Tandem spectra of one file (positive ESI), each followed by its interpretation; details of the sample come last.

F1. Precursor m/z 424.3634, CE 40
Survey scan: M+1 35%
strong (>30%): 301.8144 301.7721 239.1500 [C10H23O6+] 133.0857 89.0605 88.1130
medium (5-30%): 394.8332 179.9768
-> Composition C22H50NO6+; not identified further. Class: Organooxygen compounds. A better scan would help confirm this. Retention time: 1.8 min.

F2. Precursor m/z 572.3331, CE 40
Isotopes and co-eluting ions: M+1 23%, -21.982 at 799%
strong (>30%): 572.3359 [C27H52NNaO8P+ (precursor)] 504.3435 445.2684 301.8069 295.2901 215.2619 184.0742 146.9827 [C2H5NaO4P+] 104.1079 [C5H14NO+] 86.0974 [C5H12N+]
-> Likely the lipid PC 19:1 (C27H52NO8P, [M+Na]+). Retention time: 1.8 min.

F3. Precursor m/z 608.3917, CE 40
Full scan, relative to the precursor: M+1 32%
strong (>30%): 184.0737 [C5H15NO4P+] 86.0972 [C5H12N+]
medium (5-30%): 608.3921 [C30H59NO9P+ (precursor)] 125.0004 [C2H6O4P+] 60.0819 [C3H10N+]
weak (<5%): 301.8030
-> Tentatively the lipid PC 22:1;O (C30H58NO9P, [M+H]+). Retention time: 1.8 min.

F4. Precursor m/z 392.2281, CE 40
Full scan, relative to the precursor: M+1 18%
strong (>30%): 113.0603 [C6H9O2+]
medium (5-30%): 301.7788 126.0230 69.0344 [C4H5O+]
weak (<5%): 149.0242 [C8H5O3+]
-> [M+NH4]+ of C18H30O8; a weak lead is C=C(C)C(=O)OCCOCCOCCOCCOCCOC(=O)C(=C)C or something close to it. Retention time: 1.8 min.
Candidates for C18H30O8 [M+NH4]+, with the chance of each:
- C=C(C)C(=O)OCCOCCOCCOCCOCCOC(=O)C(=C)C 0.37
- other 0.63

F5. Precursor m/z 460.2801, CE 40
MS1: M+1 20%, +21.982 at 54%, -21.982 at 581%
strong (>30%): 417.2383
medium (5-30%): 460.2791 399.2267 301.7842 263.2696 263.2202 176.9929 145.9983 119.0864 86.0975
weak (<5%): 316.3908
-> Composition C21H44NNaO6P+; not identified further. Retention time: 1.8 min.

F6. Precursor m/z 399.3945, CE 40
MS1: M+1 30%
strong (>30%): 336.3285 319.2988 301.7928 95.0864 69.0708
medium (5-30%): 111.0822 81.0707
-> Small ions: 95.0864 C7H11+, 81.0707 C6H9+, 69.0708 C5H9+. Retention time: 1.8 min.

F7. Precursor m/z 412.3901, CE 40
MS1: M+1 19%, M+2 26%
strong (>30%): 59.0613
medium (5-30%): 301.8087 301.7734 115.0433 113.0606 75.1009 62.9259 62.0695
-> Small ions: 113.0606 C6H9O2+, 59.0613 C2H7N2+. Tentative formulas, best first: C24H50N3O2+ (score 0.37, explains 44%). Retention time: 1.8 min.

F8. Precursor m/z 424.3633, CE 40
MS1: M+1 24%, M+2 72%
strong (>30%): 301.8036 239.1487 152.0387 133.0867 89.0604 88.1128 81.0709 [C6H9+]
medium (5-30%): 308.1203 299.3312 274.0929 135.0120 109.1019 [C8H13+] 95.0863 [C7H11+] 93.0709 [C7H9+] 87.0446 [C4H7O2+] 79.0554 [C6H7+] 69.0709 [C5H9+] 57.0710 [C4H9+]
-> Ion formula probably C22H50NO6+. Retention time: 1.9 min.

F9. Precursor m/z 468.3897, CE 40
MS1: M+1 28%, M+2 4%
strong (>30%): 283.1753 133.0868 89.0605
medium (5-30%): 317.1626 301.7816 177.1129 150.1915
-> Ion C24H54NO7+, likely [M+NH4]+ of C24H50O7; structure open. Class: Organooxygen compounds. Retention time: 1.9 min.
Candidates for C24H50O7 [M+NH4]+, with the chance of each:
- Hexaethylene glycol monododecyl ether, CCCCCCCCCCCCOCCOCCOCCOCCOCCOCCO 0.09
- CCCCCCCCCCC(C)OCCOCCOCCOCCOCCOCCO (in silico) 0.05
- CCCCCCCC(CCCC)OCCOCCOCCOCCOCCOCCO 0.04
- other 0.82

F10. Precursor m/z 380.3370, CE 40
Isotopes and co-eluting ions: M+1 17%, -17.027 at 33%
strong (>30%): 195.1229 [C8H19O5+] 89.0601
medium (5-30%): 301.7951 133.0858 71.0865 [C5H11+] 57.0710 [C4H9+]
-> [M+NH4]+ of C20H42O5; probably 3,6,9,12-Tetraoxatetracosan-1-ol, CCCCCCCCCCCCOCCOCCOCCOCCO or a near isomer. A better scan would help confirm this. Retention time: 1.9 min.
Candidates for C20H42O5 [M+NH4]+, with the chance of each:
- 3,6,9,12-Tetraoxatetracosan-1-ol, CCCCCCCCCCCCOCCOCCOCCOCCO 0.75
- other 0.25

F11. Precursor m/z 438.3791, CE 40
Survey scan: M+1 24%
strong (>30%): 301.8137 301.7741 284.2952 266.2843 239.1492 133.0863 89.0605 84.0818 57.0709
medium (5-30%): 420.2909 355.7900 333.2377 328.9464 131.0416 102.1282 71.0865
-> Composition C23H52NO6+; not identified further. Retention time: 1.9 min.

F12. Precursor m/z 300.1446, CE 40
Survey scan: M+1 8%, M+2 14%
strong (>30%): 300.1451 [C14H22NO6+ (precursor)] 106.0658 [C7H8N+]
medium (5-30%): 283.2636 282.2791 93.0581 [C6H7N+•] 62.0610 [C2H8NO+]
weak (<5%): 283.1769 282.1347 [C14H20NO5+ (H2O lost)] 133.0670 57.0708 [C4H9+]
-> Ion formula probably C14H22NO6+. This spectrum alone may not be enough to confirm it. Retention time: 1.9 min.

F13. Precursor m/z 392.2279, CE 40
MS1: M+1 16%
strong (>30%): 113.0603 [C6H9O2+]
medium (5-30%): 301.8062 69.0345 [C4H5O+]
-> [M+NH4]+ of C18H30O8; best candidate, uncertain: C=C(C)C(=O)OCCOCCOCCOCCOCCOC(=O)C(=C)C. A better scan would help confirm this. Retention time: 1.9 min.
Candidates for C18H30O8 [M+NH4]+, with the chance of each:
- C=C(C)C(=O)OCCOCCOCCOCCOCCOC(=O)C(=C)C 0.57
- other 0.43

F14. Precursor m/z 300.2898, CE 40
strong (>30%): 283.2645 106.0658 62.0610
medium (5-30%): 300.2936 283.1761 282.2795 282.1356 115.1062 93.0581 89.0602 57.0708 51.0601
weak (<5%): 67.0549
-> Composition C18H38NO2+; not identified further. The spectrum may be mixed. Retention time: 1.9 min.

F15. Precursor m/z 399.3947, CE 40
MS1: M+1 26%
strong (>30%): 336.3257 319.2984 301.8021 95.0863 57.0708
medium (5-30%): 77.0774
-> Ion formula probably C24H51N2O2+. A better scan would help confirm this. Retention time: 1.9 min.

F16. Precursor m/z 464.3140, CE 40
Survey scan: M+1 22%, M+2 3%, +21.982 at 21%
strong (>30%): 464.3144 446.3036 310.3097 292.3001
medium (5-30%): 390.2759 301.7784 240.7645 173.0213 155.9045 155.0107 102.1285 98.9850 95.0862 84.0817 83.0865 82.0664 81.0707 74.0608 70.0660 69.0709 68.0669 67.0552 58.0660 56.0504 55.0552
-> Composition C23H47NO6P+; not identified further. Retention time: 1.9 min.

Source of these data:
Species: Homo sapiens; Rickettsia parkeri
Mass spectrometer: Thermo Q Exactive HF hybrid Orbitrap
Run details: treatment: Rickettsia parkeri infection; time: 4 days; strain: A549; material: A549 cells
Title: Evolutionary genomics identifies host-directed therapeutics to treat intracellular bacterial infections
